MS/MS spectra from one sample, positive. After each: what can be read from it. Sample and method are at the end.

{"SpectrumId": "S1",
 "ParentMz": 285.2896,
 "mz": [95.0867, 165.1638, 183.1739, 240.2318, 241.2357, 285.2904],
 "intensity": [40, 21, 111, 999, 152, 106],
 "ann": ["C7H11+", "", "C12H23O+", "C15H30NO+ loss of C2H7N", "", "C17H37N2O+ (precursor)"]}
Annotation: [M+H]+ of C17H36N2O; probably N-[3-(Dimethylamino)propyl]dodecanamide, CCCCCCCCCCCC(=O)NCCCN(C)C or a near isomer. Likely class: Fatty Acyls. RT 373 s.
Candidates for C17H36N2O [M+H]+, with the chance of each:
- 90% N-[3-(Dimethylamino)propyl]dodecanamide, CCCCCCCCCCCC(=O)NCCCN(C)C
- 10% something else

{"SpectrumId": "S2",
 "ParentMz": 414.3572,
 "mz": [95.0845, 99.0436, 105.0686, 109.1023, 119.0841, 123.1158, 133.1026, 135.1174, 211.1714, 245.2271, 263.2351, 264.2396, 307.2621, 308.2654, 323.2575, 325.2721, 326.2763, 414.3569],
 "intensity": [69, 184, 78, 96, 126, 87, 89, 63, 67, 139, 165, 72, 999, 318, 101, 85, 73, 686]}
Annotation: Best ion formula, uncertain: C24H48NO4+. Some main peaks are unassigned, so the spectrum may be mixed. RT 416 s.

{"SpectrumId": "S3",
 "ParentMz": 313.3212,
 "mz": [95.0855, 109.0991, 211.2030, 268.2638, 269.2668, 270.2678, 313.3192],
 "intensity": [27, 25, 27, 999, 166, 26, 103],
 "ann": ["", "", "", "C17H34NO+ loss of C2H7N", "", "", "C19H41N2O+ (precursor)"]}
Annotation: [M+H]+ of C19H40N2O; probably N-[3-(dimethylamino)propyl]tetradecanamide, CCCCCCCCCCCCCC(=O)NCCCN(C)C or a near isomer. Likely class: Fatty Acyls. RT 423 s.
Candidates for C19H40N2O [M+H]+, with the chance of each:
- 81% N-[3-(dimethylamino)propyl]tetradecanamide, CCCCCCCCCCCCCC(=O)NCCCN(C)C
- 19% something else

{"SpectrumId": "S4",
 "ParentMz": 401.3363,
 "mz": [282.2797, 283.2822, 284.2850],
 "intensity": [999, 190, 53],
 "ann": ["C18H36NO+", "", ""]}
Annotation: Tentatively CCCCCCCCCCCCCCCC(=O)NCCN(CCO)CC(=O)O or a related isomer (C22H44N2O4, [M+H]+). Likely class: Carboxylic acids and derivatives. RT 450 s.
Candidates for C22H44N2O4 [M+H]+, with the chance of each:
- 63% CCCCCCCCCCCCCCCC(=O)NCCN(CCO)CC(=O)O
- 37% something else

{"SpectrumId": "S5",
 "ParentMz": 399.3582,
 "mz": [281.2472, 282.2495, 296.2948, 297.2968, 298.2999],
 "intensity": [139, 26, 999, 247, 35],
 "ann": ["C18H33O2+", "", "C19H38NO+", "", ""]}
Annotation: [M+H]+ of C23H46N2O3; probably pendecamaine, CCCCCCCCCCCCCCCC(=O)NCCC[N+](C)(C)CC(=O)[O-] or a near isomer. Likely class: Carboxylic acids and derivatives. RT 464 s.
Candidates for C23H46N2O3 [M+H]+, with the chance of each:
- 80% pendecamaine, CCCCCCCCCCCCCCCC(=O)NCCC[N+](C)(C)CC(=O)[O-]
- 20% something else

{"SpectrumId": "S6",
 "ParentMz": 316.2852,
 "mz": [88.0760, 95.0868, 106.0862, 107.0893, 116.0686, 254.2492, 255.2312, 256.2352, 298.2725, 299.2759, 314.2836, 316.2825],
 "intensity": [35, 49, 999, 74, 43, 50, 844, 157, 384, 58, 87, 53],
 "ann": ["", "C7H11+", "C4H12NO2+", "", "C5H10NO2+", "C16H32NO+ loss of C2H6O2", "C16H31O2+ loss of C2H7NO", "", "C18H36NO2+ loss of H2O", "", "", "C18H38NO3+ (precursor)"]}
Annotation: [M+H]+ of C18H37NO3; probably N,N-bis(2-hydroxyethyl)tetradecanamide, CCCCCCCCCCCCCC(=O)N(CCO)CCO or a near isomer. Likely class: Fatty Acyls. RT 466 s.
Candidates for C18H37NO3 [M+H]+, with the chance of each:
- 74% N,N-bis(2-hydroxyethyl)tetradecanamide, CCCCCCCCCCCCCC(=O)N(CCO)CCO
- 26% something else

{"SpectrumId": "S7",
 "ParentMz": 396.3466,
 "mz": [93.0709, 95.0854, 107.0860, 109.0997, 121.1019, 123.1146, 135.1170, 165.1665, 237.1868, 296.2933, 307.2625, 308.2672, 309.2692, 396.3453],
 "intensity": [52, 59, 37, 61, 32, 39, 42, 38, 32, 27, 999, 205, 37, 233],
 "ann": ["C7H9+", "C7H11+", "", "C8H13+", "", "", "C10H15+", "", "", "", "C20H35O2+ loss of C4H11NO", "", "", "C24H46NO3+ (precursor)"]}
Annotation: Best ion formula, uncertain: C24H46NO3+. RT 479 s.
Candidates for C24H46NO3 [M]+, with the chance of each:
- 16% CCCCCC=CCC=CCCCCCCCC(=O)OCC[N+](C)(C)CCO (in silico)
- 84% something else

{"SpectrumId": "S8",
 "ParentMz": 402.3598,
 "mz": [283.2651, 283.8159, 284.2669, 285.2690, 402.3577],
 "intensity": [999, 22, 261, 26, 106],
 "ann": ["C18H35O2+", "", "", "", "C23H48NO4+ (precursor)"]}
Annotation: [M]+ of C23H48NO4; probably 2-hexadecanoyloxyethyl-bis(2-hydroxyethyl)-methylazanium, CCCCCCCCCCCCCCCC(=O)OCC[N+](C)(CCO)CCO or a near isomer. RT 482 s.
Candidates, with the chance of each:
- 70% 2-hexadecanoyloxyethyl-bis(2-hydroxyethyl)-methylazanium, CCCCCCCCCCCCCCCC(=O)OCC[N+](C)(CCO)CCO as [M]+
- 3% 2-[2-[2-(methylamino)ethoxy]ethoxy]ethyl hexadecanoate, CCCCCCCCCCCCCCCC(=O)OCCOCCOCCNC as [M+H]+
- 27% something else

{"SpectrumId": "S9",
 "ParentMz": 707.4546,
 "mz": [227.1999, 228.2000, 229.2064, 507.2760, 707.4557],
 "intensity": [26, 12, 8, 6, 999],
 "ann": ["C14H27O2+", "", "", "C22H44NaO11+", "C34H68NaO13+ (precursor)"]}
Annotation: Tentatively CCCCCCCCCCCC(=O)OCCOCCOCCOCCOCCOCCOCCOCCOCCOCCOCCO or a related isomer (C34H68O13, [M+Na]+). RT 488 s.
Candidates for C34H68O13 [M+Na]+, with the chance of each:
- 68% CCCCCCCCCCCC(=O)OCCOCCOCCOCCOCCOCCOCCOCCOCCOCCOCCO
- 32% something else

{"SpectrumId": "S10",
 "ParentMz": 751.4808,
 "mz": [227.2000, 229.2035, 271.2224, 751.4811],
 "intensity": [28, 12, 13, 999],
 "ann": ["C14H27O2+", "", "", "C36H72NaO14+ (precursor)"]}
Annotation: Tentatively CCCCCCCCCCCC(=O)OCCOCCOCCOCCOCCOCCOCCOCCOCCOCCOCCOCCO or a related isomer (C36H72O14, [M+Na]+). Likely class: Fatty Acyls. This ion alone may not settle the call. RT 488 s.

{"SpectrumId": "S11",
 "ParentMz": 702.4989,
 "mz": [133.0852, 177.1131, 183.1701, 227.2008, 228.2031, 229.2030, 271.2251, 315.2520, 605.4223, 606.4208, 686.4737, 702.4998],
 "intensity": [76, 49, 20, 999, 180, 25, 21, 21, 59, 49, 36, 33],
 "ann": ["", "", "", "C14H27O2+", "", "", "", "", "C32H61O10+ loss of C2H11NO3", "C31H60NO10+ loss of C3H12O3", "", "C34H72NO13+ (precursor)"]}
Annotation: [M+NH4]+ of C34H68O13; probably CCCCCCCCCCCC(=O)OCCOCCOCCOCCOCCOCCOCCOCCOCCOCCOCCO or a near isomer. Likely class: Fatty Acyls. RT 490 s.
Candidates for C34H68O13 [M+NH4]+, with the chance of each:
- 74% CCCCCCCCCCCC(=O)OCCOCCOCCOCCOCCOCCOCCOCCOCCOCCOCCO
- 26% something else

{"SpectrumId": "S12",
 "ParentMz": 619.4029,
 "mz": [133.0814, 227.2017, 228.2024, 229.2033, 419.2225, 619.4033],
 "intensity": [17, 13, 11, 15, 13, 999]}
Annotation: Best ion formula, uncertain: C30H60NaO11+. A better scan would help confirm this. RT 493 s.

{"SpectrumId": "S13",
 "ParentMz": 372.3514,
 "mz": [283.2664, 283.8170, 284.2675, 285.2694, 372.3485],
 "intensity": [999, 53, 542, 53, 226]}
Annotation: Ion formula C22H46NO3+; adduct and structure open. Some main peaks are unassigned, so the spectrum may be mixed. RT 494 s.

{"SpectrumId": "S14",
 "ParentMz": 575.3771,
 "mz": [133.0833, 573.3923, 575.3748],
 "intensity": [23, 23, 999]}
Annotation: Ion formula C28H56NaO10+; adduct and structure open. This ion alone may not settle the call. RT 495 s.

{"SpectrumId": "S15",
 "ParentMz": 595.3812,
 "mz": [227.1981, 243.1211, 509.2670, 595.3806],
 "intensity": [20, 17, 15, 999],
 "ann": ["C14H27O2+", "C12H19O5+", "", "C33H55O9+ (precursor)"]}
Annotation: Best ion formula, uncertain: C33H55O9+. A better scan would help confirm this. RT 499 s.

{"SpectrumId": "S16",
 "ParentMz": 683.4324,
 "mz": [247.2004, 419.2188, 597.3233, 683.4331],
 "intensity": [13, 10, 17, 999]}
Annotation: Best ion formula, uncertain: C37H63O11+. A better scan would help confirm this. RT 499 s.

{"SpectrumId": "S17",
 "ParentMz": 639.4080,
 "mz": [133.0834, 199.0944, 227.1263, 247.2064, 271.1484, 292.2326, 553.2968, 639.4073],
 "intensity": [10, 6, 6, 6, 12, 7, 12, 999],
 "ann": ["", "", "", "C17H27O+", "", "", "C27H46NaO10+ loss of C6H14", "C33H60NaO10+ (precursor)"]}
Annotation: Best ion formula, uncertain: C33H60NaO10+. A better scan would help confirm this. RT 500 s.
Candidates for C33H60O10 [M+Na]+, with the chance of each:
- 28% Nonoxynol-9, CCCCCCCCCc1ccc(OCCOCCOCCOCCOCCOCCOCCOCCOCCO)cc1
- 72% something else

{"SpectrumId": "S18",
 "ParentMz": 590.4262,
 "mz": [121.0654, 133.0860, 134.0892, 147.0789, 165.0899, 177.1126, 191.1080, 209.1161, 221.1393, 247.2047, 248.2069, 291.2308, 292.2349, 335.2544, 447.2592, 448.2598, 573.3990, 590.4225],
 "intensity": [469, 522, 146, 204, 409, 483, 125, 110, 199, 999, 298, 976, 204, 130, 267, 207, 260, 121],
 "ann": ["C8H9O+", "", "", "C10H11O+", "C10H13O2+", "", "C12H15O2+", "C12H17O3+", "", "C17H27O+", "", "C19H31O2+", "", "", "C22H39O9+", "", "C31H57O9+ loss of NH3", "C31H60NO9+ (precursor)"]}
Annotation: Tentatively CCCCCCCCCc1ccc(OCCOCCOCCOCCOCCOCCOCCOCCO)cc1 or a related isomer (C31H56O9, [M+NH4]+). Likely class: Benzene and substituted derivatives. RT 501 s.
Candidates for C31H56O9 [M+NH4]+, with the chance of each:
- 19% CCCCCCC(C)(C)c1ccc(OCCOCCOCCOCCOCCOCCOCCOCCO)cc1
- 19% CCCCCCCCCc1ccc(OCCOCCOCCOCCOCCOCCOCCOCCO)cc1
- 62% something else

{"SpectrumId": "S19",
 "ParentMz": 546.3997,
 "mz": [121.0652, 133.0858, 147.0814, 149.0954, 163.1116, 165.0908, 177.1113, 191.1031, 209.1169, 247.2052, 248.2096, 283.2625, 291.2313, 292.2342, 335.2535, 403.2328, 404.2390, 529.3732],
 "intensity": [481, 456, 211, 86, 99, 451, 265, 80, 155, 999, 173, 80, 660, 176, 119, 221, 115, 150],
 "ann": ["C8H9O+", "", "C10H11O+", "C10H13O+", "C11H15O+", "C10H13O2+", "", "", "C12H17O3+", "C17H27O+", "", "C18H35O2+", "C19H31O2+", "", "", "C20H35O8+", "", "C29H53O8+ loss of NH3"]}
Annotation: Tentatively CCCCCCCCCc1ccc(OCCOCCOCCOCCOCCOCCOCCO)cc1 or a related isomer (C29H52O8, [M+NH4]+). RT 503 s.
Candidates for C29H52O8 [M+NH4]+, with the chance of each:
- 21% CCCCCCCCCc1ccc(OCCOCCOCCOCCOCCOCCOCCO)cc1
- 17% CCCCCCC(C)(C)c1ccc(OCCOCCOCCOCCOCCOCCOCCO)cc1
- 62% something else

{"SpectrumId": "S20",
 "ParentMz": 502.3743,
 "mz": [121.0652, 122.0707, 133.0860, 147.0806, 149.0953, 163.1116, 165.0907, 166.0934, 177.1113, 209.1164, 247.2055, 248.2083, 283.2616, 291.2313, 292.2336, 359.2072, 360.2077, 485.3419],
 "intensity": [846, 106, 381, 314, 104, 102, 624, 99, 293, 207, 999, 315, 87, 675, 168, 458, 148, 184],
 "ann": ["C8H9O+", "", "", "C10H11O+", "C10H13O+", "C11H15O+", "C10H13O2+", "", "", "C12H17O3+", "C17H27O+", "", "C18H35O2+", "", "", "C18H31O7+", "", "C27H49O7+ loss of NH3"]}
Annotation: Tentatively CCCCCCCCCc1ccc(OCCOCCOCCOCCOCCOCCO)cc1 or a related isomer (C27H48O7, [M+NH4]+). Likely class: Benzene and substituted derivatives. RT 505 s.
Candidates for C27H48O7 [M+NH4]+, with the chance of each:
- 37% CCCCCCCCCc1ccc(OCCOCCOCCOCCOCCOCCO)cc1
- 29% CCCCCCC(C)(C)c1ccc(OCCOCCOCCOCCOCCOCCO)cc1
- 4% CCC(C)CCC(CC)c1ccc(OCCOCCOCCOCCOCCOCCO)cc1
- 30% something else

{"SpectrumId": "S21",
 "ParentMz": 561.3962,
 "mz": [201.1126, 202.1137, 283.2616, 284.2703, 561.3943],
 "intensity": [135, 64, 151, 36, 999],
 "ann": ["C10H17O4+", "", "C18H35O2+", "", "C28H58NaO9+ (precursor)"]}
Annotation: Tentatively Octaethylene glycol monododecyl ether, CCCCCCCCCCCCOCCOCCOCCOCCOCCOCCOCCOCCO or a related isomer (C28H58O9, [M+Na]+). This ion alone may not settle the call. RT 511 s.

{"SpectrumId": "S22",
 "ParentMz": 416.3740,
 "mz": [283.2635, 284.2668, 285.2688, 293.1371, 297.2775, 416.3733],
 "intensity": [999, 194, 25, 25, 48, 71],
 "ann": ["C18H35O2+", "", "", "", "C19H37O2+", "C24H50NO4+ (precursor)"]}
Annotation: Best ion formula, uncertain: C24H50NO4+. RT 513 s.

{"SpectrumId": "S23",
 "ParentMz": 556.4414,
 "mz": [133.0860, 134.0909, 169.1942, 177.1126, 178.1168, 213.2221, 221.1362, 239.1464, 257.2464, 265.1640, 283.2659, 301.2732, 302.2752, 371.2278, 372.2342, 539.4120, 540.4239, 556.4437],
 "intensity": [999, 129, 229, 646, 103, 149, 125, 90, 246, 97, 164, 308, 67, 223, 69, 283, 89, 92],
 "ann": ["", "", "C12H25+", "", "", "C14H29O+", "C10H21O5+", "C10H23O6+", "C16H33O2+", "C12H25O6+", "C18H35O2+", "C18H37O3+", "", "C16H35O9+", "", "C28H59O9+ loss of NH3", "", "C28H62NO9+ (precursor)"]}
Annotation: Tentatively Octaethylene glycol monododecyl ether, CCCCCCCCCCCCOCCOCCOCCOCCOCCOCCOCCOCCO or a related isomer (C28H58O9, [M+NH4]+). Likely class: Organooxygen compounds. RT 515 s.
Candidates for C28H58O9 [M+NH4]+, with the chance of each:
- 60% Octaethylene glycol monododecyl ether, CCCCCCCCCCCCOCCOCCOCCOCCOCCOCCOCCOCCO
- 40% something else

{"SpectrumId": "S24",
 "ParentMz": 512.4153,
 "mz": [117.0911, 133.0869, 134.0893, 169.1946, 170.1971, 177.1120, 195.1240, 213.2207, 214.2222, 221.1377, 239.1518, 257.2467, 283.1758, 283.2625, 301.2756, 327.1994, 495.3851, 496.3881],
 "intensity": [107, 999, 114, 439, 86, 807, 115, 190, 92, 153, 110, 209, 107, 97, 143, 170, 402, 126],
 "ann": ["C6H13O2+", "", "", "C12H25+", "", "", "C8H19O5+", "C14H29O+", "", "C10H21O5+", "", "C16H33O2+", "C12H27O7+", "", "", "C14H31O8+", "C26H55O8+ loss of NH3", ""]}
Annotation: Tentatively Dodecylheptaglycol, CCCCCCCCCCCCOCCOCCOCCOCCOCCOCCOCCO or a related isomer (C26H54O8, [M+NH4]+). Likely class: Organooxygen compounds. RT 517 s.
Candidates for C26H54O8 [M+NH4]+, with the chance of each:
- 64% Dodecylheptaglycol, CCCCCCCCCCCCOCCOCCOCCOCCOCCOCCOCCO
- 36% something else

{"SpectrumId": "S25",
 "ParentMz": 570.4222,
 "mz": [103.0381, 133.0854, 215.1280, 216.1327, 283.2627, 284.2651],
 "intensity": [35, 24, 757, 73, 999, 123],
 "ann": ["", "", "C11H19O4+", "", "C18H35O2+", ""]}
Annotation: Likely formula C28H56O10 ([M+NH4]+, ion C28H60NO10+). A better scan would help confirm this. RT 519 s.

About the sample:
Study organism: Homo sapiens
Mass spectrometer: maXis
Run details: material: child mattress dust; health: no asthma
Dataset: Mattress Dust
Repository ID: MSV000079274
